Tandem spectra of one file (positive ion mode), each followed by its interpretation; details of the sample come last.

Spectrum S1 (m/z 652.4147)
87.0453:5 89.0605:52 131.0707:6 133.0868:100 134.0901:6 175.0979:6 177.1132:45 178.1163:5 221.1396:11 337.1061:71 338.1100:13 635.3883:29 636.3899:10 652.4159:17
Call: [M+NH4]+ of C28H58O15; best candidate, uncertain: HO-PEG14-OH, OCCOCCOCCOCCOCCOCCOCCOCCOCCOCCOCCOCCOCCOCCO. RT 3.5 min.
Ranked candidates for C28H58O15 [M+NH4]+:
- HO-PEG14-OH, OCCOCCOCCOCCOCCOCCOCCOCCOCCOCCOCCOCCOCCOCCO, p=0.60
- something else, p=0.40
Assigned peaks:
- 87.0453 C4H7O2+
- 89.0605 C4H9O2+
- 131.0707 C6H11O3+
- 133.0868 C6H13O3+
- 175.0979 C8H15O4+
- 177.1132 C8H17O4+
- 221.1396 C10H21O5+
- 635.3883 C28H59O15+ loss of NH3
- 652.4159 C28H62NO15+ precursor

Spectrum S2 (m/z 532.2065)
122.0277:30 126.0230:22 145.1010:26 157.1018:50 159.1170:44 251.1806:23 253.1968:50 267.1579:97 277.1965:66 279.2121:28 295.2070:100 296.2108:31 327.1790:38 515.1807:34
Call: Candidate ion formulas, none certain: C27H34NO8S+ 0.14. Mass differences fit NH3 to 515.1807. RT 3.4 min.

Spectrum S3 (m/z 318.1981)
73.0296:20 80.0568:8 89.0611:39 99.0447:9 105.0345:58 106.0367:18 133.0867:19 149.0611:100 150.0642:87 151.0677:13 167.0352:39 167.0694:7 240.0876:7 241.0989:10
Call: Small ions: 89.0611 C4H9O2+, 73.0296 C3H5O2+. Commonly read as 89.0611 (polyethylene glycol unit), though other structures fit. RT 3.5 min.

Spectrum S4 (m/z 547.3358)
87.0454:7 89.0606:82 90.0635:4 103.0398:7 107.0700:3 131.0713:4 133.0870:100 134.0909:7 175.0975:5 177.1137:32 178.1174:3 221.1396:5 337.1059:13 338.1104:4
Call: Likely dodecaethylene glycol, OCCOCCOCCOCCOCCOCCOCCOCCOCCOCCOCCOCCO (C24H50O13, [M+H]+). RT 3.3 min.
Ranked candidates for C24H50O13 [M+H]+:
- dodecaethylene glycol, OCCOCCOCCOCCOCCOCCOCCOCCOCCOCCOCCOCCO, p=0.77
- something else, p=0.23
Assigned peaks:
- 87.0454 C4H7O2+
- 89.0606 C4H9O2+ (piece *CCOCCO)
- 103.0398 C4H7O3+
- 131.0713 C6H11O3+
- 133.0870 C6H13O3+ (piece *CCOCCOCCO)
- 175.0975 C8H15O4+
- 177.1137 C8H17O4+ (piece *CCOCCOCCOCCO)
- 221.1396 C10H21O5+ (piece *CCOCCOCCOCCOCCO)

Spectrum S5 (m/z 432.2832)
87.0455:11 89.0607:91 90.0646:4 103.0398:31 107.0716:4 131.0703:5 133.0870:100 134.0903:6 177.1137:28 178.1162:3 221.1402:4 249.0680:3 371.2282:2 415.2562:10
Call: Likely Nonaethylene glycol, OCCOCCOCCOCCOCCOCCOCCOCCOCCO (C18H38O10, [M+NH4]+). RT 3.0 min.
Ranked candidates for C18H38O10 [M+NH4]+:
- Nonaethylene glycol, OCCOCCOCCOCCOCCOCCOCCOCCOCCO, p=0.86
- something else, p=0.14
Assigned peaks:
- 87.0455 C4H7O2+
- 89.0607 C4H9O2+ (piece *CCOCCO)
- 103.0398 C4H7O3+
- 131.0703 C6H11O3+
- 133.0870 C6H13O3+ (piece *CCOCCOCCO)
- 177.1137 C8H17O4+ (piece *CCOCCOCCOCCO)
- 415.2562 C18H39O10+ loss of NH3

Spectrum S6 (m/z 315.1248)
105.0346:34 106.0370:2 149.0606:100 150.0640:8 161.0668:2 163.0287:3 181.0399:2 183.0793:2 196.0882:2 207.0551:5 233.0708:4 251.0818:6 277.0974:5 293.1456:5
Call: [M+H]+ of C18H18O5; a weak lead is Diethylene glycol dibenzoate, O=C(OCCOCCOC(=O)c1ccccc1)c1ccccc1 or something close to it. This scan alone may not settle the call. RT 3.4 min.
Ranked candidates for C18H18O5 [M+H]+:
- Diethylene glycol dibenzoate, O=C(OCCOCCOC(=O)c1ccccc1)c1ccccc1, p=0.32
- COc1ccc2c(c1)OC1c3cc(OC)c(OC)cc3OCC21, p=0.04
- something else, p=0.64
Assigned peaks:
- 105.0346 C7H5O+
- 149.0606 C9H9O2+ loss of C9H10O3

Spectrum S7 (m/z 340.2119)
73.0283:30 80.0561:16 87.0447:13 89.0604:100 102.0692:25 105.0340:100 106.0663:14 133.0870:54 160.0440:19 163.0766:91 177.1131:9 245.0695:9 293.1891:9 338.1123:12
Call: Candidate ion formulas, none certain: C18H30NO5+ 0.11. Small ions: 89.0604 C4H9O2+, 87.0447 C4H7O2+, 73.0283 C3H5O2+. Commonly read as 89.0604 (polyethylene glycol unit), though other structures fit. RT 3.5 min.

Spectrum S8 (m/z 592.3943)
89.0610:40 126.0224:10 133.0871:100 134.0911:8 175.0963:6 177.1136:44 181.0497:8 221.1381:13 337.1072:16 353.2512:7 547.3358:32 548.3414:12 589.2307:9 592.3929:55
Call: [M+NH4]+ of C26H54O13; a weak lead is OCCOCCOCCOCCOCCOCCCCOCCOCCOCCOCCOCCOCCO or something close to it. RT 3.3 min.
Ranked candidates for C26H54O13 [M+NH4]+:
- CCOCCOCCOCCOCCOCCOCCOCCOCCOCCOCCOCCOCCO, p=0.30
- OCCOCCOCCOCCOCCOCCCCOCCOCCOCCOCCOCCOCCO, p=0.13
- something else, p=0.57
Assigned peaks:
- 89.0610 C4H9O2+
- 133.0871 C6H13O3+
- 175.0963 C8H15O4+
- 177.1136 C8H17O4+
- 181.0497 C9H9O4+
- 221.1381 C10H21O5+
- 547.3358 C24H51O13+ loss of C2H7N
- 592.3929 C26H58NO13+ precursor

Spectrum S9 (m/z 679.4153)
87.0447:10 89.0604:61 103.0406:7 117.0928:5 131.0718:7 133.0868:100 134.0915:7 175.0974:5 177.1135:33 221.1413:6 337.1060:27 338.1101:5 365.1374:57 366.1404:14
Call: [M+H]+ of C30H62O16; best candidate, uncertain: HO-PEG15-OH, OCCOCCOCCOCCOCCOCCOCCOCCOCCOCCOCCOCCOCCOCCOCCO. Likely class: Organooxygen compounds. RT 3.5 min.
Ranked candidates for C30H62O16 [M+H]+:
- HO-PEG15-OH, OCCOCCOCCOCCOCCOCCOCCOCCOCCOCCOCCOCCOCCOCCOCCO, p=0.60
- something else, p=0.40
Assigned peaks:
- 87.0447 C4H7O2+
- 89.0604 C4H9O2+
- 103.0406 C4H7O3+
- 117.0928 C6H13O2+
- 131.0718 C6H11O3+
- 133.0868 C6H13O3+
- 175.0974 C8H15O4+
- 177.1135 C8H17O4+
- 221.1413 C10H21O5+

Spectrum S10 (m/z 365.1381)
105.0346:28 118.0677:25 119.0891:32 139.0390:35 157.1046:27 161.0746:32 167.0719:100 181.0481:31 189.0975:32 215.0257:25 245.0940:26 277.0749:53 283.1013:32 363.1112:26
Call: Tentative composition C20H22NaO5+. This scan alone may not settle the call. RT 3.4 min.

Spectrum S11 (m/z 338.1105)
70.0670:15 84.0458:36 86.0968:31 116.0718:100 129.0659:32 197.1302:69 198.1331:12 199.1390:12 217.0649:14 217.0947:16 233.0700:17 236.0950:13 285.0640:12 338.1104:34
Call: Small ions: 116.0718 C5H10NO2+, 86.0968 C5H12N+, 84.0458 C4H6NO+, 70.0670 C4H8N+. Commonly read as 86.0968 (leucine or isoleucine immonium), 84.0458 (glutamate or glutamine fragment), 70.0670 (proline immonium), though other structures fit. RT 3.1 min.

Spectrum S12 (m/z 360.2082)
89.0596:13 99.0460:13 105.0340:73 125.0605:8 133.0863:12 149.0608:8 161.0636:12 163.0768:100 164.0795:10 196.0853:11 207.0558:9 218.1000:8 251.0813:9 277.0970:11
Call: Small ions: 89.0596 C4H9O2+. RT 3.5 min.

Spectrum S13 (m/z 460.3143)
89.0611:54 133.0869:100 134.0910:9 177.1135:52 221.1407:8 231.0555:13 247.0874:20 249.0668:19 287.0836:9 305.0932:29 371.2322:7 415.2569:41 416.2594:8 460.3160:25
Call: Tentative composition C20H46NO10+. RT 3.0 min.
Ranked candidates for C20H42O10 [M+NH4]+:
- PEG-10EO, CCOCCOCCOCCOCCOCCOCCOCCOCCOCCO, p=0.18
- CCC(O)COCCOCCOCCOCCOCCOCCOCCOCCO, p=0.05
- something else, p=0.77
Assigned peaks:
- 89.0611 C4H9O2+
- 133.0869 C6H13O3+
- 177.1135 C8H17O4+
- 221.1407 C10H21O5+
- 371.2322 C16H35O9+ loss of C4H11NO
- 415.2569 C18H39O10+ loss of C2H7N
- 460.3160 C20H46NO10+ precursor

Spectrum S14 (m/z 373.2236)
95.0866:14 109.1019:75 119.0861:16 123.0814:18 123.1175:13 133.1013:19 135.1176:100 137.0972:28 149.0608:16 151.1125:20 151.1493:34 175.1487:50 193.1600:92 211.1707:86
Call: Ion C19H33O7+, likely [M+H]+ of C19H32O7; structure open. RT 3.6 min.
Ranked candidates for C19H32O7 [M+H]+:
- CC1=CC(=O)CC(C)(C)C1CCC(C)OC1OC(CO)C(O)C(O)C1O, p=0.12
- something else, p=0.88
Assigned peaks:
- 95.0866 C7H11+
- 109.1019 C8H13+
- 119.0861 C9H11+
- 123.0814 C8H11O+
- 123.1175 C9H15+
- 133.1013 C10H13+
- 135.1176 C10H15+
- 137.0972 C9H13O+
- 149.0608 C9H9O2+
- 151.1125 C10H15O+
- 151.1493 C11H19+
- 175.1487 C13H19+ loss of C6H14O7
- 193.1600 C13H21O+ loss of C6H12O6
- 211.1707 C13H23O2+ loss of C6H10O5

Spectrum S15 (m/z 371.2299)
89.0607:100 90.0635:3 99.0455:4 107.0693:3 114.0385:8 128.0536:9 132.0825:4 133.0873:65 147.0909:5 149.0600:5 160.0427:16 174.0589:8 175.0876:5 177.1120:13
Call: Likely Octaethylene glycol, OCCOCCOCCOCCOCCOCCOCCOCCO (C16H34O9, [M+H]+). Likely class: Organooxygen compounds. RT 2.8 min.
Ranked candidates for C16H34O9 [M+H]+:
- Octaethylene glycol, OCCOCCOCCOCCOCCOCCOCCOCCO, p=0.89
- something else, p=0.11
Assigned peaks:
- 89.0607 C4H9O2+ (piece *CCOCCO)
- 99.0455 C5H7O2+
- 133.0873 C6H13O3+ (piece *CCOCCOCCO)
- 149.0600 C9H9O2+
- 177.1120 C8H17O4+ (piece *CCOCCOCCOCCO)

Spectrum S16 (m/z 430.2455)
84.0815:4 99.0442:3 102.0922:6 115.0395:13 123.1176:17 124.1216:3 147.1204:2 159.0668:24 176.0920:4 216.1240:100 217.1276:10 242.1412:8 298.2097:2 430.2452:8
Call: Likely COC(=O)CCC(=O)OCCN1C(C)(C)CC(OC(=O)CCC(=O)OC)CC1(C)C (C21H35NO8, [M+H]+). Likely class: Carboxylic acids and derivatives. RT 3.5 min.
Ranked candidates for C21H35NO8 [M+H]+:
- COC(=O)CCC(=O)OCCN1C(C)(C)CC(OC(=O)CCC(=O)OC)CC1(C)C, p=0.78
- something else, p=0.22
Assigned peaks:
- 102.0922 C5H12NO+
- 115.0395 C5H7O3+ (piece *C(=O)CCC(=O)OC)
- 123.1176 C9H15+
- 159.0668 C7H11O4+ (piece *CCOC(=O)CCC(=O)OC)
- 216.1240 C10H18NO4+
- 242.1412 C12H20NO4+ loss of C9H16O4
- 430.2452 C21H36NO8+ precursor

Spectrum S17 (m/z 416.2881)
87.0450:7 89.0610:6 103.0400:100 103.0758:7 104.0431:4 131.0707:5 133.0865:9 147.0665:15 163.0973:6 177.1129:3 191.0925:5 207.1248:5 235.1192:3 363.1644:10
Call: Ion C18H42NO9+, likely [M+NH4]+ of C18H38O9; structure open. This scan alone may not settle the call. RT 2.9 min.
Ranked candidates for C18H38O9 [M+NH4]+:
- 3,6,9,12,15,18,21,24-octaoxahexacosan-1-ol, CCOCCOCCOCCOCCOCCOCCOCCOCCO, p=0.30
- something else, p=0.70
Assigned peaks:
- 87.0450 C4H7O2+
- 89.0610 C4H9O2+
- 103.0400 C4H7O3+
- 103.0758 C5H11O2+
- 131.0707 C6H11O3+
- 133.0865 C6H13O3+
- 147.0665 C6H11O4+
- 163.0973 C7H15O4+
- 191.0925 C8H15O5+
- 207.1248 C9H19O5+

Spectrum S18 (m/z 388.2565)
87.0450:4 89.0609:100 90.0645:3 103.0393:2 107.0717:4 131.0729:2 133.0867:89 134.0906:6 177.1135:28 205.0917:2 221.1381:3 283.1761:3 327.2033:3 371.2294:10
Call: Likely Octaethylene glycol, OCCOCCOCCOCCOCCOCCOCCOCCO (C16H34O9, [M+NH4]+). RT 2.8 min.
Ranked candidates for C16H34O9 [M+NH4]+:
- Octaethylene glycol, OCCOCCOCCOCCOCCOCCOCCOCCO, p=0.89
- something else, p=0.11
Assigned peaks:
- 89.0609 C4H9O2+ (piece *CCOCCO)
- 107.0717 C4H11O3+ (piece *OCCOCCO)
- 133.0867 C6H13O3+ (piece *CCOCCOCCO)
- 177.1135 C8H17O4+ (piece *CCOCCOCCOCCO)
- 371.2294 C16H35O9+ loss of NH3

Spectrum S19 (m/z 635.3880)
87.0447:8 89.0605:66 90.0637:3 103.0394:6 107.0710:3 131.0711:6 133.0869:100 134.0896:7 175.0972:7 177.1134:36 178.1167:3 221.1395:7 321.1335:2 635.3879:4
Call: Likely HO-PEG14-OH, OCCOCCOCCOCCOCCOCCOCCOCCOCCOCCOCCOCCOCCOCCO (C28H58O15, [M+H]+). RT 3.5 min.
Ranked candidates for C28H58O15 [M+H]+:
- HO-PEG14-OH, OCCOCCOCCOCCOCCOCCOCCOCCOCCOCCOCCOCCOCCOCCO, p=0.81
- something else, p=0.19
Assigned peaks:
- 87.0447 C4H7O2+
- 89.0605 C4H9O2+ (piece *CCOCCO)
- 103.0394 C4H7O3+
- 131.0711 C6H11O3+
- 133.0869 C6H13O3+ (piece *CCOCCOCCO)
- 175.0972 C8H15O4+
- 177.1134 C8H17O4+ (piece *CCOCCOCCOCCO)
- 221.1395 C10H21O5+ (piece *CCOCCOCCOCCOCCO)
- 635.3879 C28H59O15+ precursor

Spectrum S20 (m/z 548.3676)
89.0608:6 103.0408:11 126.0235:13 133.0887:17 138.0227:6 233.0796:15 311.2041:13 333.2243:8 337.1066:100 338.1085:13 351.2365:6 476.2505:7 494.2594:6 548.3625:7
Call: Tentative composition C24H54NO12+. This scan alone may not settle the call. Some main peaks are unassigned, so the spectrum may be mixed. RT 3.3 min.

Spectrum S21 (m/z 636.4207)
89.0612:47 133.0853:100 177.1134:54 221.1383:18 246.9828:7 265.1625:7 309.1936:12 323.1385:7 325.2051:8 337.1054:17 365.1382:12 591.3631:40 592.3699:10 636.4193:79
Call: Ion C28H62NO14+, likely [M+NH4]+ of C28H58O14; structure open. RT 3.4 min.
Ranked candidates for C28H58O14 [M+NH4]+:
- CCOCCOCCOCCOCCOCCOCCOCCOCCOCCOCCOCCOCCOCCO, p=0.44
- something else, p=0.56
Assigned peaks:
- 89.0612 C4H9O2+
- 133.0853 C6H13O3+
- 177.1134 C8H17O4+
- 221.1383 C10H21O5+
- 265.1625 C19H21O+
- 309.1936 C14H29O7+
- 325.2051 C18H29O5+
- 591.3631 C26H55O14+ loss of C2H7N
- 636.4193 C28H62NO14+ precursor

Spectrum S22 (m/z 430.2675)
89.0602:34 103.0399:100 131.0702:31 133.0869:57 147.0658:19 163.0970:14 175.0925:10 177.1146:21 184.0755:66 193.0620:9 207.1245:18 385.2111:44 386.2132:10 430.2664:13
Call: Mass differences fit C2H7N to 385.2111. Small ions: 89.0602 C4H9O2+. Commonly read as 89.0602 (polyethylene glycol unit), though other structures fit. RT 2.9 min.

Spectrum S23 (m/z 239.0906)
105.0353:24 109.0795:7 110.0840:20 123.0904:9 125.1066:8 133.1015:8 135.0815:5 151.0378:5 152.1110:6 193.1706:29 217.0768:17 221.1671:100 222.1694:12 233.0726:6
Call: Composition C10H16NaO5+; not identified further. Another ion of the same compound would help confirm this. Some main peaks are unassigned, so the spectrum may be mixed. RT 3.1 min.

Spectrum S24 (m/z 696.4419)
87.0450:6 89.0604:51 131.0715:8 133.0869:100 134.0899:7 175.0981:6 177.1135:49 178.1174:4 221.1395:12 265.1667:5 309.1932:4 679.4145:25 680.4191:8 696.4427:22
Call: Likely HO-PEG15-OH, OCCOCCOCCOCCOCCOCCOCCOCCOCCOCCOCCOCCOCCOCCOCCO (C30H62O16, [M+NH4]+). RT 3.5 min.
Ranked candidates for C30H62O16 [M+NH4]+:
- HO-PEG15-OH, OCCOCCOCCOCCOCCOCCOCCOCCOCCOCCOCCOCCOCCOCCOCCO, p=0.76
- something else, p=0.24
Assigned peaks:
- 87.0450 C4H7O2+
- 89.0604 C4H9O2+ (piece *CCOCCO)
- 131.0715 C6H11O3+
- 133.0869 C6H13O3+ (piece *CCOCCOCCO)
- 175.0981 C8H15O4+
- 177.1135 C8H17O4+ (piece *CCOCCOCCOCCO)
- 221.1395 C10H21O5+ (piece *CCOCCOCCOCCOCCO)
- 265.1667 C12H25O6+ (piece *CCOCCOCCOCCOCCOCCO)
- 679.4145 C30H63O16+ loss of NH3
- 696.4427 C30H66NO16+ precursor

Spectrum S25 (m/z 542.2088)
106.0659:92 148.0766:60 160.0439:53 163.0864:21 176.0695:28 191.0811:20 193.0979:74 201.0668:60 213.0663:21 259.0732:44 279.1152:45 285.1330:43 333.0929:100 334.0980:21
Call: Tentative composition C26H32N5O6S+. RT 3.4 min.
Assigned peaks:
- 106.0659 C7H8N+
- 148.0766 C9H10NO+
- 160.0439 C6H10NO2S+
- 193.0979 C10H13N2O2+

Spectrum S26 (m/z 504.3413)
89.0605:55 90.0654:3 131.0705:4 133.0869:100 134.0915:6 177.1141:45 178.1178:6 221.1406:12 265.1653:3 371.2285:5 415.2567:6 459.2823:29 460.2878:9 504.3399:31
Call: Tentative composition C22H50NO11+. RT 3.1 min.
Ranked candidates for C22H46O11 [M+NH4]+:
- CCOCCOCCOCCOCCOCCOCCOCCOCCOCCOCCO, p=0.30
- something else, p=0.70
Assigned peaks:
- 89.0605 C4H9O2+
- 133.0869 C6H13O3+
- 177.1141 C8H17O4+
- 221.1406 C10H21O5+
- 371.2285 C16H35O9+ loss of C6H15NO2
- 415.2567 C18H39O10+ loss of C4H11NO
- 459.2823 C20H43O11+ loss of C2H7N
- 504.3399 C22H50NO11+ precursor

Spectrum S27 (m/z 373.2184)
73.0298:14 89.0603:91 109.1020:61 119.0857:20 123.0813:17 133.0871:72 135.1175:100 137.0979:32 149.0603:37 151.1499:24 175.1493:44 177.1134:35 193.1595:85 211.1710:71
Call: Candidate ion formulas, none certain: C18H33N2O4S+ 0.10. Small ions: 151.1499 C11H19+, 89.0603 C4H9O2+, 73.0298 C3H5O2+. Commonly read as 89.0603 (polyethylene glycol unit), though other structures fit. RT 3.6 min.

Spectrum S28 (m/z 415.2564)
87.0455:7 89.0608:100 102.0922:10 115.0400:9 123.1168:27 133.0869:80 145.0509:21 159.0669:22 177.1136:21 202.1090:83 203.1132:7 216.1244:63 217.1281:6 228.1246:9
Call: Likely Nonaethylene glycol, OCCOCCOCCOCCOCCOCCOCCOCCOCCO (C18H38O10, [M+H]+). RT 3.0 min.
Ranked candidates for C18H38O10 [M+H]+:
- Nonaethylene glycol, OCCOCCOCCOCCOCCOCCOCCOCCOCCO, p=0.85
- something else, p=0.15
Assigned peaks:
- 87.0455 C4H7O2+
- 89.0608 C4H9O2+ (piece *CCOCCO)
- 115.0400 C5H7O3+
- 123.1168 C9H15+
- 133.0869 C6H13O3+ (piece *CCOCCOCCO)
- 145.0509 C6H9O4+
- 159.0669 C7H11O4+
- 177.1136 C8H17O4+ (piece *CCOCCOCCOCCO)

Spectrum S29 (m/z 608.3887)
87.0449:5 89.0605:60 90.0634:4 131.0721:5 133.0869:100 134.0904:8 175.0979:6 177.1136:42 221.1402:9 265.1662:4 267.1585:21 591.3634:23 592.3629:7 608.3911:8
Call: Likely HO-PEG13-OH, OCCOCCOCCOCCOCCOCCOCCOCCOCCOCCOCCOCCOCCO (C26H54O14, [M+NH4]+). RT 3.4 min.
Ranked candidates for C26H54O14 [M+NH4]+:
- HO-PEG13-OH, OCCOCCOCCOCCOCCOCCOCCOCCOCCOCCOCCOCCOCCO, p=0.85
- something else, p=0.15
Assigned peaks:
- 87.0449 C4H7O2+
- 89.0605 C4H9O2+ (piece *CCOCCO)
- 131.0721 C6H11O3+
- 133.0869 C6H13O3+ (piece *CCOCCOCCO)
- 175.0979 C8H15O4+
- 177.1136 C8H17O4+ (piece *CCOCCOCCOCCO)
- 221.1402 C10H21O5+ (piece *CCOCCOCCOCCOCCO)
- 267.1585 C15H23O4+
- 591.3634 C26H55O14+ loss of NH3
- 592.3629 C25H54NO14+ loss of CH4
- 608.3911 C26H58NO14+ precursor

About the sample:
Organism or sample type: Homo sapiens
Mass spectrometer: maXis
Preparation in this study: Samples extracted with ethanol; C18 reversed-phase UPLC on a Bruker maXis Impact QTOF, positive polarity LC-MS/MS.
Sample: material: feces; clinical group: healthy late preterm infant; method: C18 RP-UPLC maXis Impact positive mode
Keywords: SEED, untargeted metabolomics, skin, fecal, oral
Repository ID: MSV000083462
